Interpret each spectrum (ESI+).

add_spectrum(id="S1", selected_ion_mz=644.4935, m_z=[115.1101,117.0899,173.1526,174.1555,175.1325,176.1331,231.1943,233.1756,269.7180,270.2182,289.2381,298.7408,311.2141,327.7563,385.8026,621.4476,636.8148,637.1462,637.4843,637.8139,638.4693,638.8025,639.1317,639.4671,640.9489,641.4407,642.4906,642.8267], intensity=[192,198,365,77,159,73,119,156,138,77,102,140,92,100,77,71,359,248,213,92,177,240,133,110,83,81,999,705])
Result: Best ion formula, uncertain: C32H70NO11+. Observed at 9.4 min.

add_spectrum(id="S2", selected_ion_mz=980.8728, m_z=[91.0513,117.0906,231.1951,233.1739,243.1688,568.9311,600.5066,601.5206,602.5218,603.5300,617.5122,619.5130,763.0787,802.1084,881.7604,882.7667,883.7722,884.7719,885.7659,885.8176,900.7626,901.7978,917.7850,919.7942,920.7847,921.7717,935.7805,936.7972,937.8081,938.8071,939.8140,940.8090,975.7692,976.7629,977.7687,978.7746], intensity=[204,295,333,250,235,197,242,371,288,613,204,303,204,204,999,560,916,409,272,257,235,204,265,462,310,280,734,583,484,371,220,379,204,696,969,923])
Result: Best ion formula, uncertain: C63H114NO6+. Estimated probability 0.74. Observed at 9.9 min.
Annotated peaks: 117.0906 C6H13O2+ | 231.1951 C13H27O3+ | 233.1739 C12H25O4+ | 601.5206 C39H69O4+ | 603.5300 C39H71O4+ | 617.5122 C39H69O5+ | 882.7667 C60H100NO3+ (C3H14O3 lost) | 883.7722 C57H103O6+ (C6H11N lost) | 885.7659 C60H101O4+ (C3H13NO2 lost) | 885.8176 C58H109O5+ (C5H5NO lost) | 901.7978 C61H105O4+ (C2H9NO2 lost) | 917.7850 C61H105O5+ (C2H9NO lost) | 936.7972 C60H106NO6+ (C3H8 lost) | 937.8081 C61H109O6+ (C2H5N lost) | 938.8071 C60H108NO6+ (C3H6 lost)

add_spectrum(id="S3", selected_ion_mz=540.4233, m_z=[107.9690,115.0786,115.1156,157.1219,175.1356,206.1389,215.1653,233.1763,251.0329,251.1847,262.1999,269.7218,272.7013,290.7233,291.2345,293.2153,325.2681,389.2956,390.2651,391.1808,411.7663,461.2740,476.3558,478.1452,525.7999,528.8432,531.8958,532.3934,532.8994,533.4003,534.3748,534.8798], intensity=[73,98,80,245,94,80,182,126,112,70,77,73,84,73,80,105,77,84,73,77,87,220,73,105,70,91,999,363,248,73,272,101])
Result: Best ion formula, uncertain: C29H59NNaO6+. This ion alone may not settle the call. Much of the strong signal is not assigned to this ion. Observed at 8.0 min.

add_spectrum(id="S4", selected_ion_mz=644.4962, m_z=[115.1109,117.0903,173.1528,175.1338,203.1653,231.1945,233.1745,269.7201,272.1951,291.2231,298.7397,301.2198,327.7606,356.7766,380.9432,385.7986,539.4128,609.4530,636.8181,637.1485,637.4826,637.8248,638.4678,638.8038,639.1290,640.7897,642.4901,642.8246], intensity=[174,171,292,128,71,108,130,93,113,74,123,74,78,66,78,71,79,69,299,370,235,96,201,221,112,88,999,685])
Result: Best ion formula, uncertain: C32H70NO11+. Observed at 9.5 min.

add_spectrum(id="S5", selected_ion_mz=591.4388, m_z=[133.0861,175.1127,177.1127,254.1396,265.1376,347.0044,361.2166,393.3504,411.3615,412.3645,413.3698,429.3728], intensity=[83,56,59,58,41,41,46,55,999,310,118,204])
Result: Best ion formula, uncertain: C34H59N2O6+. Estimated probability 0.58. Observed at 7.2 min.
Annotated peaks: 175.1127 C12H15O+ | 265.1376 C10H21N2O6+ | 393.3504 C29H45+ (C5H14N2O6 lost) | 411.3615 C29H47O+ (C5H12N2O5 lost) | 429.3728 C29H49O2+ (C5H10N2O4 lost)
Candidates for C34H55NO6 [M+NH4]+, with the chance of each: CC1(C)CCC2(C(=O)OCCCCO[N+](=O)[O-])CCC3(C)C(=CCC4C5(C)CCC(O)C(C)(C)C5CCC43C)C2C1, p=0.28 | CC1CCC2(C(=O)OCCCCO[N+](=O)[O-])CCC3(C)C(=CCC4C5(C)CCC(O)C(C)(C)C5CCC43C)C2C1C, p=0.10 | not listed, p=0.62

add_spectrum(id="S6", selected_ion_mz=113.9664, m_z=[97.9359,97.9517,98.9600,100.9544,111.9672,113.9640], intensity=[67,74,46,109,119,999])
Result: Reads as inorganic or metal-containing ion. A better scan would help confirm this. Estimated probability 0.68. Observed at 9.9 min.

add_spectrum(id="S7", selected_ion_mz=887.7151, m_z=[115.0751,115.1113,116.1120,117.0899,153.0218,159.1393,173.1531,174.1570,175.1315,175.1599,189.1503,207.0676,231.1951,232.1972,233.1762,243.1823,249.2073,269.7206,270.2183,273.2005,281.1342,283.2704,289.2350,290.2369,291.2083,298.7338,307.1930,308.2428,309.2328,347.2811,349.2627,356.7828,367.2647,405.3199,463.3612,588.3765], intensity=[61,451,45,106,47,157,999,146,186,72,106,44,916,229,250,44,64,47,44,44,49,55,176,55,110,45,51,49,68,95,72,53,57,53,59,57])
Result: Best ion formula, uncertain: C58H95O6+. This ion alone may not settle the call. Estimated probability 0.52. Observed at 7.9 min.
Annotated peaks: 115.0751 C6H11O2+ | 115.1113 C7H15O+ | 117.0899 C6H13O2+ | 175.1315 C9H19O3+ | 231.1951 C13H27O3+ | 249.2073 C13H29O4+ | 289.2350 C16H33O4+ | 291.2083 C22H27+ | 347.2811 C19H39O5+ | 367.2647 C25H35O2+ | 405.3199 C22H45O6+

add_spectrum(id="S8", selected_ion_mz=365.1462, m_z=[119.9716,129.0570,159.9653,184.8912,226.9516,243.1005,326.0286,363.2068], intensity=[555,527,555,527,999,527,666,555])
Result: Best ion formula, uncertain: C19H22N2NaO4+. This ion alone may not settle the call. Observed at 9.9 min.

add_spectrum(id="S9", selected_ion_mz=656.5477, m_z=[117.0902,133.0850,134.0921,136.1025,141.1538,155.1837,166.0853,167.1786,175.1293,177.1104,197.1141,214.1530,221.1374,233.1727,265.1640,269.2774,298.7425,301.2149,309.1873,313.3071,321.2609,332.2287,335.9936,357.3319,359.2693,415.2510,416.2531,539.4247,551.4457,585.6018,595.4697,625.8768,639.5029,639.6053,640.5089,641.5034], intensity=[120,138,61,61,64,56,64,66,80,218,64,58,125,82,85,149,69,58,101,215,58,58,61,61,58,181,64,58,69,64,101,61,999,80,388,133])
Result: Best ion formula, uncertain: C38H74NO7+. Observed at 7.9 min.

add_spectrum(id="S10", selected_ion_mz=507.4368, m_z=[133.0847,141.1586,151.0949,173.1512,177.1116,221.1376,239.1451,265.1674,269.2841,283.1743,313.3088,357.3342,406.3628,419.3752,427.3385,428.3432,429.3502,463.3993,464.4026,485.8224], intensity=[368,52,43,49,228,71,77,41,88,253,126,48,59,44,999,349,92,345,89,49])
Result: Best ion formula, uncertain: C27H59N2O6+. This ion alone may not settle the call. Estimated probability 0.55. Observed at 8.0 min.
Annotated peaks: 151.0949 C6H15O4+ | 239.1451 C10H23O6+ | 269.2841 C18H37O+ | 313.3088 C20H41O2+ (C7H18N2O4 lost) | 357.3342 C22H45O3+ (C5H14N2O3 lost) | 406.3628 C26H48NO2+ (CH11NO4 lost) | 429.3502 C25H49O5+ (C2H10N2O lost) | 463.3993 C26H55O6+ (CH4N2 lost)

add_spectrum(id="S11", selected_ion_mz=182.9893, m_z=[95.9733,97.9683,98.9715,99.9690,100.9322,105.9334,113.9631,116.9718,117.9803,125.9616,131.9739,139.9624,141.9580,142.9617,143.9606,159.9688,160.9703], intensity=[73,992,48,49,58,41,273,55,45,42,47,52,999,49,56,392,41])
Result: Reads as inorganic or metal-containing ion. Estimated probability 0.80. Observed at 10.0 min.

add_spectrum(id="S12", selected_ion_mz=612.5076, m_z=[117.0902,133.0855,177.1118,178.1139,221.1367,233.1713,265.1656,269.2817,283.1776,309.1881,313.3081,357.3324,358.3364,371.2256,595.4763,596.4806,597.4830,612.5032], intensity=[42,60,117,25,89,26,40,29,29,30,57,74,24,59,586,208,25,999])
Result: [M+NH4]+ of C32H66O9; a weak lead is CCCCCCCCCCCCCCCCOCCOCCOCCOCCOCCOCCOCCOCCO or something close to it. Likely class: Organooxygen compounds. Estimated probability 0.54. Observed at 8.0 min.
Annotated peaks: 117.0902 C6H13O2+ | 233.1713 C12H25O4+ | 269.2817 C18H37O+ | 309.1881 C14H29O7+ | 313.3081 C20H41O2+ | 371.2256 C16H35O9+ | 595.4763 C32H67O9+ (NH3 lost) | 612.5032 C32H70NO9+ (precursor)
Candidates for C32H66O9 [M+NH4]+, with the chance of each: CCCCCCCCCCCCCCCCOCCOCCOCCOCCOCCOCCOCCOCCO, p=0.54 | not listed, p=0.46

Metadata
Organism or sample type: Homo sapiens
Acquired on: maXis
Material: skin swab
Project: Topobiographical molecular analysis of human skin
